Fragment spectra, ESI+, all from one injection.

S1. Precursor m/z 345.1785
[70.066, 0.302] = C4H8N+|[110.072, 1.000] = C5H8N3+|[112.088, 0.209] = C5H10N3+|[123.055, 0.160]|[127.088, 0.162] = C6H11N2O+|[129.103, 0.176] = C6H13N2O+|[136.076, 0.721] = C8H10NO+|[140.082, 0.137] = C6H10N3O+|[235.119, 0.200]|[277.142, 0.185] = C11H21N2O6+ (C3H4N2 lost)
Annotation?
[2M+H]+ of C7H12N2O3; a weak lead is Glycyl-L-proline, NCC(=O)N1CCCC1C(=O)O or something close to it. Another ion of the same compound would help confirm this. Estimated probability 0.53. tR 28 s.

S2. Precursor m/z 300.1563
[70.066, 0.536] = C4H8N+|[110.072, 0.153] = C5H8N3+|[116.071, 0.309] = C5H10NO2+|[139.087, 0.051] = C7H11N2O+|[157.098, 1.000] = C7H13N2O2+|[158.100, 0.049]|[185.093, 0.168] = C8H13N2O3+|[213.124, 0.791] = C10H17N2O3+ (C3H5NO2 lost)|[214.127, 0.059]
Identity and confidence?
Likely Ser-Pro-Pro, NC(CO)C(=O)N1CCCC1C(=O)N1CCCC1C(=O)O or a close isomer (C13H21N3O5, [M+H]+). Likely class: Polypeptides. Estimated probability 0.77. tR 29 s.
Possible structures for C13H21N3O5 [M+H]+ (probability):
  Ser-Pro-Pro, NC(CO)C(=O)N1CCCC1C(=O)N1CCCC1C(=O)O 0.77
  other 0.23

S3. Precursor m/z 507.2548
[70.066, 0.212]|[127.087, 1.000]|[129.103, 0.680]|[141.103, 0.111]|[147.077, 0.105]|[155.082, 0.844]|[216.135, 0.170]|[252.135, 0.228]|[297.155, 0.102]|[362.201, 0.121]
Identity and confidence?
By mass alone: 70.066 C4H8N+. Often a marker: 70.066 (proline immonium); isomers are possible. tR 29 s.

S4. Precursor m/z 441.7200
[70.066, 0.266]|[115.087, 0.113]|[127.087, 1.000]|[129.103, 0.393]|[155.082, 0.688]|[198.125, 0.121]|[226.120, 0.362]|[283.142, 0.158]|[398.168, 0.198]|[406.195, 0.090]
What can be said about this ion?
By mass alone: 115.087 C5H11N2O+, 70.066 C4H8N+. Often a marker: 70.066 (proline immonium); isomers are possible. tR 30 s.

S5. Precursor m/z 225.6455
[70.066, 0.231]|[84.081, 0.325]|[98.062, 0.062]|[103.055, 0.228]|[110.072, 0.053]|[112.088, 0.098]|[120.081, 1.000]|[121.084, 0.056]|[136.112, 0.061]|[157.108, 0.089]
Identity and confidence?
Unknown. tR 31 s.

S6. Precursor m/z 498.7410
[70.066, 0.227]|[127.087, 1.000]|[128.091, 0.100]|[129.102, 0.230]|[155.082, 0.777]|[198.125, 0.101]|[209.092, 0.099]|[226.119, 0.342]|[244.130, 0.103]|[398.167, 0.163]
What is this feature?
By mass alone: 70.066 C4H8N+. Often a marker: 70.066 (proline immonium); isomers are possible. tR 32 s.

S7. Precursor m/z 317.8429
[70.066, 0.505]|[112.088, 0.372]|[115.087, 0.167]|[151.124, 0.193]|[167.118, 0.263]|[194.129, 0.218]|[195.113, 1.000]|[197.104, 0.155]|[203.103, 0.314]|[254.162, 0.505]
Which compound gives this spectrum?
By mass alone: 115.087 C5H11N2O+, 70.066 C4H8N+. Often a marker: 70.066 (proline immonium); isomers are possible. tR 33 s.

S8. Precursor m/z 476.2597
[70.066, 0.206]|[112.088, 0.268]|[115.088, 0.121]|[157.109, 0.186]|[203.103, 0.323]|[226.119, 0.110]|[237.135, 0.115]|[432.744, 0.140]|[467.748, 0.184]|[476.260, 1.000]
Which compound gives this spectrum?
By mass alone: 115.088 C5H11N2O+, 70.066 C4H8N+. Often a marker: 70.066 (proline immonium); isomers are possible. tR 33 s.

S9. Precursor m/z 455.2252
[70.066, 0.211] = C4H8N+|[84.081, 0.080] = C5H10N+|[127.087, 1.000] = C6H11N2O+|[129.103, 0.245] = C6H13N2O+|[155.082, 0.650] = C7H11N2O2+|[198.125, 0.112] = C9H16N3O2+|[226.119, 0.258] = C10H16N3O3+|[261.157, 0.126] = C10H21N4O4+|[398.169, 0.103] = C16H24N5O7+ (C3H7N lost)|[433.204, 0.105]
Identity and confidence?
Best ion formula, uncertain: C19H31N6O7+. Likely class: Polypeptides. Estimated probability 0.69. tR 33 s.

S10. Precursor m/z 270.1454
[70.066, 0.786] = C4H8N+|[110.071, 0.111] = C5H8N3+|[116.071, 0.122] = C5H10NO2+|[127.087, 1.000] = C6H11N2O+|[131.002, 0.380]|[137.046, 0.321]|[149.013, 0.146]|[155.082, 0.181] = C7H11N2O2+|[177.008, 0.121]|[213.124, 0.191] = C10H17N2O3+ (C2H3NO lost)
What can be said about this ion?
Likely Gly-Pro-Pro, NCC(=O)N1CCCC1C(=O)N1CCCC1C(=O)O or a close isomer (C12H19N3O4, [M+H]+). Estimated probability 0.74. tR 34 s.
Possible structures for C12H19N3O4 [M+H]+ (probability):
  Gly-Pro-Pro, NCC(=O)N1CCCC1C(=O)N1CCCC1C(=O)O 0.74
  other 0.26

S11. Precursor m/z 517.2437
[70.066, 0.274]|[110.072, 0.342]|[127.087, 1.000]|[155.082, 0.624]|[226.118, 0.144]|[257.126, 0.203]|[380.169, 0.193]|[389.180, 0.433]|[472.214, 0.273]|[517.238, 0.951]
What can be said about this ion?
By mass alone: 70.066 C4H8N+. Often a marker: 70.066 (proline immonium); isomers are possible. tR 35 s.

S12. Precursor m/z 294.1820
[84.082, 1.000] = C5H10N+|[107.049, 0.083] = C7H7O+|[110.072, 0.072] = C5H8N3+|[119.049, 0.068] = C8H7O+|[120.081, 0.110] = C8H10N+|[129.102, 0.069] = C6H13N2O+|[136.076, 0.121] = C8H10NO+|[165.055, 0.085] = C9H9O3+|[198.056, 0.071]|[216.065, 0.096]
Annotation?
Best ion formula, uncertain: C15H24N3O3+. Likely class: Carboxylic acids and derivatives. Estimated probability 0.89. tR 36 s.

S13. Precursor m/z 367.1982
[70.066, 0.252] = C4H8N+|[98.061, 0.106] = C5H8NO+|[126.056, 0.128] = C6H8NO2+|[127.087, 1.000] = C6H11N2O+|[128.090, 0.092]|[155.082, 0.696] = C7H11N2O2+|[173.093, 0.429] = C7H13N2O3+|[195.115, 0.071] = C10H15N2O2+|[213.124, 0.571] = C10H17N2O3+|[270.145, 0.242] = C12H20N3O4+ (C5H7NO lost)
What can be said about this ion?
[M+H]+ of C17H26N4O5; a weak lead is NCC(=O)N1CCCC1C(=O)N1CCCC1C(=O)N1CCCC1C(=O)O or something close to it. Likely class: Polypeptides. Estimated probability 0.62. tR 37 s.
Possible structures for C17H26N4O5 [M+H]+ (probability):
  NCC(=O)N1CCCC1C(=O)N1CCCC1C(=O)N1CCCC1C(=O)O 0.62
  O=C(O)C1CCCN1C(=O)CNC(=O)C1CCCN1C(=O)C1CCCN1 (in silico) 0.03
  other 0.35

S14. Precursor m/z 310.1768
[70.066, 0.274] = C4H8N+|[98.061, 0.144] = C5H8NO+|[110.072, 0.132] = C5H8N3+|[116.071, 0.257] = C5H10NO2+|[126.055, 0.083] = C6H8NO2+|[136.076, 0.142] = C8H10NO+|[165.055, 0.086] = C9H9O3+|[213.124, 1.000] = C10H17N2O3+ (C5H7NO lost)|[214.127, 0.100]|[310.178, 0.060] = precursor
Identity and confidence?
Likely Pro-Pro-Pro, O=C(O)C1CCCN1C(=O)C1CCCN1C(=O)C1CCCN1 or a close isomer (C15H23N3O4, [M+H]+). Estimated probability 0.73. tR 38 s.
Possible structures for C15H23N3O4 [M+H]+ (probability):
  Pro-Pro-Pro, O=C(O)C1CCCN1C(=O)C1CCCN1C(=O)C1CCCN1 0.73
  other 0.27

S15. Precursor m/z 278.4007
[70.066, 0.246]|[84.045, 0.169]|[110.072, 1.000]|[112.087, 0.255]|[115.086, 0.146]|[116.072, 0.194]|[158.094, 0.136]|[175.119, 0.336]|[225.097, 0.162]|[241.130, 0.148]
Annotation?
By mass alone: 70.066 C4H8N+. Often a marker: 70.066 (proline immonium); isomers are possible. tR 39 s.

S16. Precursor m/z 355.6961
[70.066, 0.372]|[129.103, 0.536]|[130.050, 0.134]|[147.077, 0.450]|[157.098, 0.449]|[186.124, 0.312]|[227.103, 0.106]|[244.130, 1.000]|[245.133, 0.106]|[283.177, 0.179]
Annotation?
By mass alone: 130.050 C5H8NO3+, 70.066 C4H8N+. Often a marker: 70.066 (proline immonium); isomers are possible. tR 39 s.

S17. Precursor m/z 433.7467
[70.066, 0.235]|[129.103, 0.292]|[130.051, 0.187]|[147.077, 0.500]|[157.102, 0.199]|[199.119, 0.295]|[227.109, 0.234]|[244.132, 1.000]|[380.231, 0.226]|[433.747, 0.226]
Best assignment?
By mass alone: 157.102 C12H13+, 130.051 C5H8NO3+, 70.066 C4H8N+. Often a marker: 70.066 (proline immonium); isomers are possible. tR 41 s.

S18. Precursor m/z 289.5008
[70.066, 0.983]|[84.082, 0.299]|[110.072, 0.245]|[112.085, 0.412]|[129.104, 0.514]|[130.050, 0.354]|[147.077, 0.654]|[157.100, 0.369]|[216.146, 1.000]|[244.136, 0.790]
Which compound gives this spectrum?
By mass alone: 84.082 C5H10N+, 70.066 C4H8N+. Often a marker: 84.082 (lysine or pipecolate immonium), 70.066 (proline immonium); isomers are possible. tR 41 s.

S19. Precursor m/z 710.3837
[157.098, 0.311] = C7H13N2O2+|[185.093, 0.322] = C8H13N2O3+|[244.130, 0.188] = C10H18N3O4+|[283.177, 0.338]|[380.230, 0.363]|[467.262, 0.406]|[468.265, 0.119]|[526.299, 0.098]|[623.351, 0.093] = C28H47N8O8+ (C3H5NO2 lost)|[710.383, 1.000] = precursor
What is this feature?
Ion C31H52N9O10+, likely [M+H]+ of C31H51N9O10; structure open. Estimated probability 0.87. tR 42 s.
Possible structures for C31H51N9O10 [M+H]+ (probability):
  NCCCCC(NC(=O)CNC(=O)C1CCCN1C(=O)C1CCCN1C(=O)C(N)CO)C(=O)N1CCCC1C(=O)NC(CCC(N)=O)C(=O)O (in silico) 0.19
  other 0.81

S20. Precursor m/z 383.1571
[115.051, 0.772] = C4H7N2O2+|[136.076, 0.531] = C8H10NO+|[157.062, 1.000] = C6H9N2O3+|[165.055, 0.481] = C9H9O3+|[167.045, 0.220] = C7H7N2O3+|[174.089, 0.240]|[185.055, 0.332] = C7H9N2O4+|[202.084, 0.256] = C7H12N3O4+|[216.067, 0.385] = C12H10NO3+|[320.122, 0.231]
Annotation?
[M+H]+ of C16H22N4O7; a weak lead is Ser-Asn-Tyr, NC(=O)CC(NC(=O)C(N)CO)C(=O)NC(Cc1ccc(O)cc1)C(=O)O or something close to it. Likely class: Polypeptides. Estimated probability 0.70. tR 43 s.
Possible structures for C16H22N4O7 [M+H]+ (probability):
  Ser-Asn-Tyr, NC(=O)CC(NC(=O)C(N)CO)C(=O)NC(Cc1ccc(O)cc1)C(=O)O 0.70
  other 0.30

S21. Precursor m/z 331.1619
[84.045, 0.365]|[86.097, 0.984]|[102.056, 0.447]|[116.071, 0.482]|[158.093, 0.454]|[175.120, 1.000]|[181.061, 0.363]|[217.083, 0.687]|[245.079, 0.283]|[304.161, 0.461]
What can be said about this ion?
By mass alone: 158.093 C6H12N3O2+, 116.071 C5H10NO2+, 102.056 C4H8NO2+, 86.097 C5H12N+, 84.045 C4H6NO+. Often a marker: 86.097 (leucine or isoleucine immonium), 84.045 (glutamate or glutamine fragment); isomers are possible. tR 45 s.

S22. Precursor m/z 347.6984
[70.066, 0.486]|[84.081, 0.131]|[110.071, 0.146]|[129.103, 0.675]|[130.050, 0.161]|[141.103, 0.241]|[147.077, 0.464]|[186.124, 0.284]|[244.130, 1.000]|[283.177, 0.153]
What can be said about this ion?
By mass alone: 130.050 C5H8NO3+, 110.071 C5H8N3+, 84.081 C5H10N+, 70.066 C4H8N+. Often a marker: 70.066 (proline immonium); isomers are possible. tR 46 s.

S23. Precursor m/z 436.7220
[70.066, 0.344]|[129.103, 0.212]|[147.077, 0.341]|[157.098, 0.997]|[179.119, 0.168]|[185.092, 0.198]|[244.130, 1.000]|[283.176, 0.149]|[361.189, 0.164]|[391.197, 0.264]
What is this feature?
By mass alone: 70.066 C4H8N+. Often a marker: 70.066 (proline immonium); isomers are possible. tR 47 s.

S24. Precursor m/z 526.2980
[126.056, 0.855] = C6H8NO2+|[127.087, 0.427] = C6H11N2O+|[129.103, 0.356] = C6H13N2O+|[147.078, 0.281] = C5H11N2O3+|[155.083, 0.732] = C7H11N2O2+|[205.096, 0.292]|[213.125, 0.286] = C10H17N2O3+|[244.129, 1.000] = C10H18N3O4+|[253.117, 0.315]|[526.295, 0.339] = precursor
Annotation?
Ion C23H40N7O7+, likely [M+H]+ of C23H39N7O7; structure open. Likely class: Polypeptides. Estimated probability 0.84. tR 49 s.
Possible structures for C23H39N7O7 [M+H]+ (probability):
  NCCCCC(N)C(=O)NCC(=O)N1CCCC1C(=O)N1CCCC1C(=O)NC(CCC(N)=O)C(=O)O (in silico) 0.11
  NCCCCC(NC(=O)C1CCCN1C(=O)CN)C(=O)N1CCCC1C(=O)NC(CCC(N)=O)C(=O)O (in silico) 0.05
  NCCCCC(NC(=O)CN)C(=O)N1CCCC1C(=O)N1CCCC1C(=O)NC(CCC(N)=O)C(=O)O (in silico) 0.03
  other 0.81

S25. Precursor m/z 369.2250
[70.066, 0.515] = C4H8N+|[112.087, 0.347] = C5H10N3+|[116.071, 0.189] = C5H10NO2+|[127.088, 0.615] = C6H11N2O+|[155.082, 0.412] = C7H11N2O2+|[157.108, 0.270] = C6H13N4O+|[195.113, 0.240] = C10H15N2O2+|[213.124, 1.000] = C10H17N2O3+|[352.198, 0.231] = C16H26N5O4+ (NH3 lost)|[369.224, 0.586] = precursor
Best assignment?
Likely H-arg-pro-pro-oh sulfate salt, NC(N)=NCCCC(N)C(=O)N1CCCC1C(=O)N1CCCC1C(=O)O or a close isomer (C16H28N6O4, [M+H]+). Likely class: Polypeptides. Estimated probability 0.77. tR 51 s.
Possible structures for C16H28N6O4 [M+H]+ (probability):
  H-arg-pro-pro-oh sulfate salt, NC(N)=NCCCC(N)C(=O)N1CCCC1C(=O)N1CCCC1C(=O)O 0.77
  other 0.23

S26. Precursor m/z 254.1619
[70.066, 0.088] = C4H8N+|[98.061, 0.147] = C5H8NO+|[110.071, 0.192] = C5H8N3+|[125.072, 0.182] = C6H9N2O+|[151.123, 0.151] = C9H15N2+|[167.120, 0.381] = C9H15N2O+ (C2H5N3O lost)|[194.129, 0.095] = C10H16N3O+ (CH4N2O lost)|[195.113, 1.000] = C10H15N2O2+ (CH5N3 lost)|[196.116, 0.084]|[254.160, 0.098] = precursor
What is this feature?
[M+H]+ of C11H19N5O2; a weak lead is Verpacamide A, NC(N)=NCCCC1NC(=O)C2CCCN2C1=O or something close to it. Likely class: Carboxylic acids and derivatives. Estimated probability 0.50. tR 51 s.
Possible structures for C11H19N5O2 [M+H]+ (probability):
  Verpacamide A, NC(N)=NCCCC1NC(=O)C2CCCN2C1=O 0.40
  other 0.60

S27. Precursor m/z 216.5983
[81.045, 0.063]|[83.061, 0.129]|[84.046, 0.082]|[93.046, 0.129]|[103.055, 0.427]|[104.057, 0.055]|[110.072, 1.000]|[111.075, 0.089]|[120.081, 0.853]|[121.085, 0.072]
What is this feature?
No confident match or formula. tR 52 s.

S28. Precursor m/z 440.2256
[70.066, 0.204] = C4H8N+|[116.071, 0.235] = C5H10NO2+|[129.104, 0.215] = C6H13N2O+|[157.098, 0.276] = C7H13N2O2+|[173.093, 0.452] = C7H13N2O3+|[240.146, 0.173]|[244.131, 0.399]|[245.133, 0.195]|[268.140, 0.290] = C11H18N5O3+|[440.225, 1.000] = precursor
Best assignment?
Ion C18H30N7O6+, likely [M+H]+ of C18H29N7O6; structure open. A better scan would help confirm this. Estimated probability 0.78. tR 53 s.
Possible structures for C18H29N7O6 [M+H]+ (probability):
  N=C(N)NCCCC(NC(=O)C1CCC(=O)N1)C(=O)NCC(=O)N1CCCC1C(=O)O (in silico) 0.13
  other 0.87

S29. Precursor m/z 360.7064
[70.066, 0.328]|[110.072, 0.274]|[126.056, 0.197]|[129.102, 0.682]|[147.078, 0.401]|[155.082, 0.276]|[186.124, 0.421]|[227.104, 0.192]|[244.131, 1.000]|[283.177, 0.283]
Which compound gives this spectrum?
By mass alone: 126.056 C6H8NO2+, 70.066 C4H8N+. Often a marker: 70.066 (proline immonium); isomers are possible. tR 54 s.

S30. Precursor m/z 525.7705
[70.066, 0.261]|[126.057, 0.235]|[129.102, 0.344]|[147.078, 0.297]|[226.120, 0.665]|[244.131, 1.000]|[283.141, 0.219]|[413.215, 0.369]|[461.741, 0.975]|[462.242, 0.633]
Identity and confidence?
By mass alone: 70.066 C4H8N+. Often a marker: 70.066 (proline immonium); isomers are possible. tR 55 s.

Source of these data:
Sample origin: Homo sapiens
MS platform: maXis
Extract: methanol
Time: time point 4
Material: saliva
Dataset: SEED - Saliva Metabolomics
